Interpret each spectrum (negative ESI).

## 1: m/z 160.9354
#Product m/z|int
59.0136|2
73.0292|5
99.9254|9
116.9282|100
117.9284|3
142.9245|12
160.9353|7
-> Likely inorganic or metal-containing ion. Elutes at 5.9 min. Collision energy 35.

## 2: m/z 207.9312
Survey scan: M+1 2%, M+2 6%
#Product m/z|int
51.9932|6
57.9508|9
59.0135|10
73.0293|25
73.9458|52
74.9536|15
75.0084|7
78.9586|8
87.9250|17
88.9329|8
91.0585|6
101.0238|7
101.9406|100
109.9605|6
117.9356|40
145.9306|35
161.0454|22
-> Likely inorganic or metal-containing ion. Elutes at 5.9 min. Collision energy 35.

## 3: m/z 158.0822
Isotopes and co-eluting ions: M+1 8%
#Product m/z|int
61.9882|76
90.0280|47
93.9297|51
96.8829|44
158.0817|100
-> Best ion formula, uncertain: C7H12NO3-. Elutes at 5.9 min. Collision energy 35.

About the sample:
Species: Homo sapiens
MS platform: Thermo Fusion Tribrid Orbitrap
Study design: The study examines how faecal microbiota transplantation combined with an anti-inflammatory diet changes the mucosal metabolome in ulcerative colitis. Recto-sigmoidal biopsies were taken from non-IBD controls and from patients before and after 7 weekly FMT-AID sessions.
Material: colon biopsy
Treatment: before FMT-AID
Clinical group: ulcerative colitis
Run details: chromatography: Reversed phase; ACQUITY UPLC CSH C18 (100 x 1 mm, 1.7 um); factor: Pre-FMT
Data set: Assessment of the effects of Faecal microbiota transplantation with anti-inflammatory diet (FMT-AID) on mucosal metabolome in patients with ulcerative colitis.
